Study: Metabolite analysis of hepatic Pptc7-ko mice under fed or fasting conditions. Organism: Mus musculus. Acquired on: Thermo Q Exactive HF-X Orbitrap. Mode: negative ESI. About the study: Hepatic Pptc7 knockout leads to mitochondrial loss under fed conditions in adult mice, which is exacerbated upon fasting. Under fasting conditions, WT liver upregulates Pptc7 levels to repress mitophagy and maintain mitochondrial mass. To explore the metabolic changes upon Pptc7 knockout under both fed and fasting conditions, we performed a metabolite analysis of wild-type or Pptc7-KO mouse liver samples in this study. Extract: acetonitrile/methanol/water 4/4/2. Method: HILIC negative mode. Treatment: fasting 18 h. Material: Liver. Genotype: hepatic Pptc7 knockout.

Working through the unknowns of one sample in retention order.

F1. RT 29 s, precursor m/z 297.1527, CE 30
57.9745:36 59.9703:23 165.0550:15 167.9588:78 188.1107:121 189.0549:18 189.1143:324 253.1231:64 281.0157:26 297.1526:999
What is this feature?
Ion formula probably C16H25O3S-. This spectrum alone may not be enough to confirm it.

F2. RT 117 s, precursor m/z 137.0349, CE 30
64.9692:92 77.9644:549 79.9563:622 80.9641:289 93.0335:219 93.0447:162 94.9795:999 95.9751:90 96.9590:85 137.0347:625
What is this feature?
Likely inorganic or metal-containing ion. (p = 0.80) The spectrum may be mixed.

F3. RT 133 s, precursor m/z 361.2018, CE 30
189.0914:7[C12H13O2-] 315.1962:11[C20H27O3- loss of CH2O2] 361.2019:999[C21H29O5- (precursor)]
Best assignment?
Composition C21H29O5-; not identified further. Likely class: Prenol lipids. (p = 1.00)

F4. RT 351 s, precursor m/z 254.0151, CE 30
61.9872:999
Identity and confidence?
Ion formula probably C6H8NO10-. (p = 0.51)

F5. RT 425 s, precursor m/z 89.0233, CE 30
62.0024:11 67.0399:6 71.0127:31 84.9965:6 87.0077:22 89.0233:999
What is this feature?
Losses from the precursor: H2O to 71.0127. No formula scored well. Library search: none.

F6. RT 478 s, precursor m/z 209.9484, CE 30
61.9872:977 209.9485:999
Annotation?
Likely inorganic or metal-containing ion. (p = 0.65)

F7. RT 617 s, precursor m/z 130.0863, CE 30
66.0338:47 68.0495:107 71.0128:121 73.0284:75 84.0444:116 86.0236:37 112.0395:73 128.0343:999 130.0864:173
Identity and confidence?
Composition C6H12NO2-; not identified further. The spectrum may be mixed.

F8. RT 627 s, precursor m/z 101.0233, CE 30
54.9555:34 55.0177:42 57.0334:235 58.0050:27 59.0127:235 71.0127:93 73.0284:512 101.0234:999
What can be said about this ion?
Losses from the precursor: CO to 73.0284, CH2O to 71.0127, C2H2O to 59.0127, CO2 to 57.0334. No formula scored well. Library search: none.

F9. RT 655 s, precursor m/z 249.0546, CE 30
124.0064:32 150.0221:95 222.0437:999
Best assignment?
Candidate ion formulas, none certain: C8H13N2O5S- 0.80. The first would be C8H14N2O5S as [M-H]-. If C8H13N2O5S-: fragments: 222.0437 C7H12NO5S-, 150.0221 C4H8NO3S-. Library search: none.

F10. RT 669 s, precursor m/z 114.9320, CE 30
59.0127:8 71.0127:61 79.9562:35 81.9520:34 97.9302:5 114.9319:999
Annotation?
No formula scored well. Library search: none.

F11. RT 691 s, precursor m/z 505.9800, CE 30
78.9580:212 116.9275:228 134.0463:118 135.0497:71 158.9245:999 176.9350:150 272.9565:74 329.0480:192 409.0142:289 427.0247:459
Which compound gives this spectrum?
Ion formula probably C10H14N5O13P2S-.

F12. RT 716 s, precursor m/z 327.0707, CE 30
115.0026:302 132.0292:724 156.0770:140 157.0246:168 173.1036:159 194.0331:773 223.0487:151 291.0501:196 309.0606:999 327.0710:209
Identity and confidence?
No formula scored well. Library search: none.

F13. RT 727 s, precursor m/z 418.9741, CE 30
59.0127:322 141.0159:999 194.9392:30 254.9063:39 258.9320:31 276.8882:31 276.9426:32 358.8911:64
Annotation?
Probably not a sample metabolite as such: salt cluster ion, C10H15O10Na2K2-. (p = 0.90)

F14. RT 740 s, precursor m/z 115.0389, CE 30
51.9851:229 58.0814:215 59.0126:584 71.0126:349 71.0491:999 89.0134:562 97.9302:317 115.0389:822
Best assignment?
Losses from the precursor: CO2 to 71.0491. No formula scored well. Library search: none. The spectrum may be mixed.

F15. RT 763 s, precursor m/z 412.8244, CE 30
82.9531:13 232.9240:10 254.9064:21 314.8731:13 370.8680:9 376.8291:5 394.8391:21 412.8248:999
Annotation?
Likely inorganic or metal-containing ion. (p = 0.80)

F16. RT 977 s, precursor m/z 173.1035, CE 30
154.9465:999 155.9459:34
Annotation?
Likely formula C6H14N4O2 ([M-H]-, ion C6H13N4O2-). Much of the strong signal is not assigned to this ion. The spectrum may be mixed.

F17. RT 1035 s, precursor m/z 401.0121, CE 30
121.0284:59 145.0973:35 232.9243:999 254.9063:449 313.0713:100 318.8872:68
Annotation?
Likely inorganic or metal-containing ion. (p = 0.65)

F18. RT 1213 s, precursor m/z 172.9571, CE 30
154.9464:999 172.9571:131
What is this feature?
Losses from the precursor: H2O to 154.9464. Candidate ion formulas, none certain: C5H2ClN2OS- 0.22. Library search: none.

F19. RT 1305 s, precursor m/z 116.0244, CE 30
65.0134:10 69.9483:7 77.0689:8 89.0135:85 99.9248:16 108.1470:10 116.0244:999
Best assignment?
Likely formula C6H3N3 ([M-H]-, ion C6H2N3-). A better scan would help confirm this. (p = 0.75)
